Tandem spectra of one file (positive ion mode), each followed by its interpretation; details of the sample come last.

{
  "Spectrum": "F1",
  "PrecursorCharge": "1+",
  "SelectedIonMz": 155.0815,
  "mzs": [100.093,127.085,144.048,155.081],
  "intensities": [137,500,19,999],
  "annotation": ["","C6H11N2O+ loss of CO","","C7H11N2O2+ (precursor)"]
}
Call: Likely formula C7H10N2O2 ([M+H]+, ion C7H11N2O2+). Confidence 0.89. Elutes at 29 s.
Chance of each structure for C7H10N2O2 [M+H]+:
- 3-propylidenepiperazine-2,5-dione, CCC=C1NC(=O)CNC1=O, p=0.24
- none of these, p=0.76

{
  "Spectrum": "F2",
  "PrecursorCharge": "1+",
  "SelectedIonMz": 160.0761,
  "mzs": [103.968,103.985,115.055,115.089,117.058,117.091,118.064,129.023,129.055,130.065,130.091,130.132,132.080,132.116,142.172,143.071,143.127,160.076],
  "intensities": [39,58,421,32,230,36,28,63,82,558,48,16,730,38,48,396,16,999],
  "annotation": ["","","C9H7+ loss of CH3NO","","C8H7N+•","","","","","C9H8N+ loss of CH2O","","","C9H10N+ loss of CO","","","","","C10H10NO+ (precursor)"]
}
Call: [M+H]+ of C10H9NO; best candidate, uncertain: quinolin-4-ylmethanol, OCc1ccnc2ccccc12. Likely class: Quinolines and derivatives. Confidence 0.57. Elutes at 31 s.
Chance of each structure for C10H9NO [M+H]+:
- quinolin-4-ylmethanol, OCc1ccnc2ccccc12, p=0.57
- none of these, p=0.43

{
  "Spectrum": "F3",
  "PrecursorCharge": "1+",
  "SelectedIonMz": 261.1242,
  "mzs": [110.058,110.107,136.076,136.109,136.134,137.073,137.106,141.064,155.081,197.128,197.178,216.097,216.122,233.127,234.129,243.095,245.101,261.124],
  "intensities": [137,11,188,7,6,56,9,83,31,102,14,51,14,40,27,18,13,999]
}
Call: Likely formula C14H16N2O3 ([M+H]+, ion C14H17N2O3+). Elutes at 86 s.

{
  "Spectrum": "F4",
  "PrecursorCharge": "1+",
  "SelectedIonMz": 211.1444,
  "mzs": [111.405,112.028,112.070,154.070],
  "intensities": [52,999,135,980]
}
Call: Likely formula C11H18N2O2 ([M+H]+, ion C11H19N2O2+). Some main peaks are unassigned, so the spectrum may be mixed. Elutes at 103 s.

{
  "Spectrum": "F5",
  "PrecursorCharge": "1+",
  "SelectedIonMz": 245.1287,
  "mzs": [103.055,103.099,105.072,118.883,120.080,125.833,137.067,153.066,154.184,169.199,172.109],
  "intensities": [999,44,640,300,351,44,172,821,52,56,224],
  "annotation": ["C8H7+","","","","C8H10N+","","","C7H9N2O2+ loss of C7H8","","",""]
}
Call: Likely formula C14H16N2O2 ([M+H]+, ion C14H17N2O2+). This scan alone may not settle the call. Confidence 0.91. Elutes at 117 s.
Chance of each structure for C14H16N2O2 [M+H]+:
- cyclo(L-Phe-D-Pro), O=C1NC(Cc2ccccc2)C(=O)N2CCCC12, p=0.47
- none of these, p=0.53

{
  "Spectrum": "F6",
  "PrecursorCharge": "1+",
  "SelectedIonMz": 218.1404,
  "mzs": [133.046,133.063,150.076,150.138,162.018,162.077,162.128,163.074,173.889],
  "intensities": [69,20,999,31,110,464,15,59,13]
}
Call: Ion formula C11H16N5+; adduct and structure open. This scan alone may not settle the call. Some main peaks are unassigned, so the spectrum may be mixed. Elutes at 119 s.

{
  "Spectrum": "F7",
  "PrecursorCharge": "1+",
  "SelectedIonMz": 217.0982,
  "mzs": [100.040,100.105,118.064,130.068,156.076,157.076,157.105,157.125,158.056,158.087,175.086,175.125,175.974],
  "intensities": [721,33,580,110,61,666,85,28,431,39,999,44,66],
  "annotation": ["C4H6NO2+","","C8H8N+ loss of C4H5NO2","","","C10H9N2+ loss of C2H4O2","","","","","C10H11N2O+ loss of C2H2O","",""]
}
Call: [M+H]+ of C12H12N2O2; best candidate, uncertain: N-Acetyl-beta-oxotryptamine, CC(=O)NCC(=O)c1c[nH]c2ccccc12. This scan alone may not settle the call. Confidence 0.60. Elutes at 123 s.
Chance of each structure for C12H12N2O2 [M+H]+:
- N-Acetyl-beta-oxotryptamine, CC(=O)NCC(=O)c1c[nH]c2ccccc12, p=0.60
- N-[(1S)-1-(1H-indol-3-yl)-2-oxoethyl]acetamide, CC(=O)NC(C=O)c1c[nH]c2ccccc12, p=0.03
- none of these, p=0.37

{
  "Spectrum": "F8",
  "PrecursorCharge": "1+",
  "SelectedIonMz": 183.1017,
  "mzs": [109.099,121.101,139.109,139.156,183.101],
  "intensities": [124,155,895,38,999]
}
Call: Likely formula C10H14O3 ([M+H]+, ion C10H15O3+). Elutes at 126 s.

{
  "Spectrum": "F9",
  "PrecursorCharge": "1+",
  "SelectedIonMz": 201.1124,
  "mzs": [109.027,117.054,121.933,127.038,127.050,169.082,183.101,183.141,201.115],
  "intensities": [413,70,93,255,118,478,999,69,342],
  "annotation": ["","C5H9O3+ loss of C5H8O","","C6H7O3+ loss of C4H10O","","","C10H15O3+ loss of H2O","",""]
}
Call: Likely formula C10H16O4 ([M+H]+, ion C10H17O4+). Confidence 0.84. Elutes at 135 s.
Chance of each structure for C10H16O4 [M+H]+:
- diethyl 2-prop-2-enylpropanedioate, C=CCC(C(=O)OCC)C(=O)OCC, p=0.20
- none of these, p=0.80

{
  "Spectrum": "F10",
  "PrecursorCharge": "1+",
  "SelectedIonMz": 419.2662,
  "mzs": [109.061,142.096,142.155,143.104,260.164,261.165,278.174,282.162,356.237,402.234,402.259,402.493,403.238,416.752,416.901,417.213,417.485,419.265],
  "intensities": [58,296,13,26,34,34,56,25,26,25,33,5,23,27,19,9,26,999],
  "annotation": ["C2H9N2O3+","C6H12N3O+","","","C16H22NO2+","","C16H24NO3+","","","","C22H34N4O3+•","","","","","","","C22H35N4O4+ (precursor)"]
}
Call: Likely formula C22H34N4O4 ([M+H]+, ion C22H35N4O4+). Likely class: Carboxylic acids and derivatives. This scan alone may not settle the call. Confidence 0.71. Elutes at 164 s.

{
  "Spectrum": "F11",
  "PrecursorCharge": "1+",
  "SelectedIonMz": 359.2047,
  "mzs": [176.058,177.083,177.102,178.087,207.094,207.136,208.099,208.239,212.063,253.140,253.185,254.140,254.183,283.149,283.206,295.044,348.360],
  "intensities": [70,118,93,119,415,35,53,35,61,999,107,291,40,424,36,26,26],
  "annotation": ["","","C10H13N2O+","C10H12NO2+","","","","","","C10H17N6O2+","","","","C11H19N6O3+ loss of C3H8O2","","",""]
}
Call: Ion formula C14H27N6O5+; adduct and structure open. Likely class: Organonitrogen compounds. This scan alone may not settle the call. Confidence 0.95. Elutes at 172 s.
Chance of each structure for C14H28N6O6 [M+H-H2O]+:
- COCN(CO)c1nc(N(COC)COC)nc(N(COC)COC)n1, p=0.30
- none of these, p=0.70

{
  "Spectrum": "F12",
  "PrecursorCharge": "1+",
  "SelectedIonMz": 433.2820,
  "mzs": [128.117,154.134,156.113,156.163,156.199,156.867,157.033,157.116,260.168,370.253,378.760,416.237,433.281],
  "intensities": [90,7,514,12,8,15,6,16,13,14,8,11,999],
  "annotation": ["C6H14N3+","","C7H14N3O+","","","","","","","","","","C23H37N4O4+ (precursor)"]
}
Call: Tentative composition C23H37N4O4+. Confidence 0.66. Elutes at 173 s.

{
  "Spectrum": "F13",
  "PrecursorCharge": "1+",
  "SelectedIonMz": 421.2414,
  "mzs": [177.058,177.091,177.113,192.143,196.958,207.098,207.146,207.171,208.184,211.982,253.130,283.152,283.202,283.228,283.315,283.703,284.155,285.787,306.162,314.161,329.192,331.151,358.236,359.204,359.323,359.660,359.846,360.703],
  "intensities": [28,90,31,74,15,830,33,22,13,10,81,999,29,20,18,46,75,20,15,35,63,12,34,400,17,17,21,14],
  "annotation": ["","C11H13O2+","","","","","","","","","","","","","","","","","","","C13H25N6O4+ loss of C3H8O3","","","C14H27N6O5+ from *CN(COC)c1nc(N(COC)COC)nc(N(COC)COC)n1","","","",""]
}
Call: [M+H]+ of C16H32N6O7, probably COCOCN(COC)c1nc(N(COC)COC)nc(N(COC)COC)n1. Likely class: Organonitrogen compounds. Confidence 0.73. Elutes at 176 s.
Chance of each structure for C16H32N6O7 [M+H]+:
- COCOCN(COC)c1nc(N(COC)COC)nc(N(COC)COC)n1, p=0.73
- none of these, p=0.27

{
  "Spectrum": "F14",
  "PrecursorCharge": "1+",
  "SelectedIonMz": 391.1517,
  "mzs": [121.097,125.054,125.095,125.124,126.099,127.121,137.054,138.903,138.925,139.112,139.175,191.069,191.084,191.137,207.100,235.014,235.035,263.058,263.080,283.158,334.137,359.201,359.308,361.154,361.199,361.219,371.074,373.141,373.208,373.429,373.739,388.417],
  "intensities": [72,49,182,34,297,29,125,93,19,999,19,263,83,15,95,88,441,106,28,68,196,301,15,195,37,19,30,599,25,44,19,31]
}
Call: Losses from the precursor: H2O to 373.141. Low-mass fragments fit 139.112 C9H15O+. Formula: undetermined. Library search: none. Elutes at 179 s.

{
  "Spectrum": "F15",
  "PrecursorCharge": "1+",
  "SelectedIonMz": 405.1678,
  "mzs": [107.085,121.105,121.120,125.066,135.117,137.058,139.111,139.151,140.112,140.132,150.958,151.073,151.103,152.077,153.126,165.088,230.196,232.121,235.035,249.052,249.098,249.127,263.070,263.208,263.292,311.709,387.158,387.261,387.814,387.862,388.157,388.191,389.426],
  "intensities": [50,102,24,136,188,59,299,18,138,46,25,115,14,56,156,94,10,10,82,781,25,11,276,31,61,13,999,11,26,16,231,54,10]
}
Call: Low-mass fragments fit 135.117 C10H15+, 107.085 C8H11+. Tentative formulas, best first: C23H26NaO5+, score 0.19. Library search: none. Elutes at 188 s.

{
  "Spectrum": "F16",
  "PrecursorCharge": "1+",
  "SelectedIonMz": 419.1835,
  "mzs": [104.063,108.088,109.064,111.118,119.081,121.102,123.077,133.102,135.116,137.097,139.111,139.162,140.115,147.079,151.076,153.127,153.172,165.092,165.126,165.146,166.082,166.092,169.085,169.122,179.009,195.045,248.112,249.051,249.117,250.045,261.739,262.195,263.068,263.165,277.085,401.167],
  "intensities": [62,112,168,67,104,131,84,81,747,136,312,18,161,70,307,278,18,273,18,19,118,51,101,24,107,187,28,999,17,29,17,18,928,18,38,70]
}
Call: Low-mass fragments fit 151.076 C9H11O2+, 137.097 C9H13O+, 133.102 C10H13+, 121.102 C9H13+, 119.081 C4H11N2O2+. Formula: undetermined. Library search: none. Elutes at 198 s.

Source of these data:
Organism or sample type: Salinispora pacifica
Instrument: 6520 Quadrupole Time-of-Flight LC/MS
Preparation in this study: Cultures grown in A1 medium, extracted with ethyl acetate at day 7 and 12; LC-MS on an Agilent 6520 Q-TOF, positive ionization.
Study design: Twenty-one Salinispora strains were grown in A1 medium in triplicate and extracted with ethyl acetate after 7 and 12 days of culture. The study profiles chemical diversity (chemotyping) across species and strains, with medium blanks as controls.
Extract: ethyl acetate
Medium: A1 medium
Time: day 7
Setting: isolation site: Hawaii
Strain: CNT_855
Title: Salinispora chemotyping project
Accession: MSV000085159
